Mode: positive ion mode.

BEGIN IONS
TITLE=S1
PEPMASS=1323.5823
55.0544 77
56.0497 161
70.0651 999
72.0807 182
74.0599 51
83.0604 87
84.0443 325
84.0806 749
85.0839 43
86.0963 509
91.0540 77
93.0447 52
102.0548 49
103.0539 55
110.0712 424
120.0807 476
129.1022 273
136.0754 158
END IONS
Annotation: Best ion formula, uncertain: C68H84N8NaO18+. Another ion of the same compound would help confirm this. (p = 0.68). Retention 5.2 min.
Fragment ions: 136.0754 = C8H10NO+; 129.1022 = C6H13N2O+; 120.0807 = C8H10N+; 110.0712 = C5H8N3+; 103.0539 = C8H7+; 102.0548 = C4H8NO2+; 93.0447 = C5H5N2+; 91.0540 = C7H7+; 86.0963 = C5H12N+; 84.0806 = C5H10N+; 84.0443 = C4H6NO+; 83.0604 = C4H7N2+; 74.0599 = C3H8NO+; 72.0807 = C4H10N+; 70.0651 = C4H8N+; 56.0497 = C3H6N+; 55.0544 = C4H7+

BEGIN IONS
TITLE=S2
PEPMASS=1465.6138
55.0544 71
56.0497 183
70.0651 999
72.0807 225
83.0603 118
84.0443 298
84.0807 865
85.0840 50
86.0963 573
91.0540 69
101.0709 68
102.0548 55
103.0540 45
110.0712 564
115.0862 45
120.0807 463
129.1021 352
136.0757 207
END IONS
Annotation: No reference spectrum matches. No formula scored well. Low-mass fragments fit 136.0757 C8H10NO+, 129.1021 C6H13N2O+, 120.0807 C8H10N+, 110.0712 C5H8N3+, 102.0548 C4H8NO2+, 101.0709 C4H9N2O+, 91.0540 C7H7+, 86.0963 C5H12N+, 84.0807 C5H10N+, 84.0443 C4H6NO+, 83.0603 C4H7N2+, 72.0807 C4H10N+, 70.0651 C4H8N+, 56.0497 C3H6N+, 55.0544 C4H7+. Possible markers: 136.0757 (tyrosine immonium), 120.0807 (phenylalanine immonium), 110.0712 (histidine immonium). Retention 5.2 min.

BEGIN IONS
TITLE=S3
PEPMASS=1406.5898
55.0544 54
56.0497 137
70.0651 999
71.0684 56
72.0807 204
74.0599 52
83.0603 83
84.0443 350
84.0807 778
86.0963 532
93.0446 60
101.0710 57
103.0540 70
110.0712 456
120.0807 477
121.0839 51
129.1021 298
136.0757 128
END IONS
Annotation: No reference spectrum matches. No formula scored well. Low-mass fragments fit 136.0757 C8H10NO+, 129.1021 C6H13N2O+, 120.0807 C8H10N+, 110.0712 C5H8N3+, 103.0540 C8H7+, 101.0710 C4H9N2O+, 93.0446 C5H5N2+, 86.0963 C5H12N+, 84.0807 C5H10N+, 84.0443 C4H6NO+, 83.0603 C4H7N2+, 74.0599 C3H8NO+, 72.0807 C4H10N+, 70.0651 C4H8N+, 56.0497 C3H6N+, 55.0544 C4H7+. Possible markers: 120.0807 (phenylalanine immonium), 110.0712 (histidine immonium), 86.0963 (leucine or isoleucine immonium). Retention 5.2 min.

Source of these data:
Organism: Mus musculus
MS platform: Q Exactive
Preparation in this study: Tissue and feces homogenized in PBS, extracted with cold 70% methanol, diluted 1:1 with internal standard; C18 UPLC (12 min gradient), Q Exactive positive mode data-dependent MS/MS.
Extract: 70% methanol
Genotype: wild type
Material: blood serum
Title: BAAT knockout mouse metabolome
Tags: Mouse, bile acid, BAAT
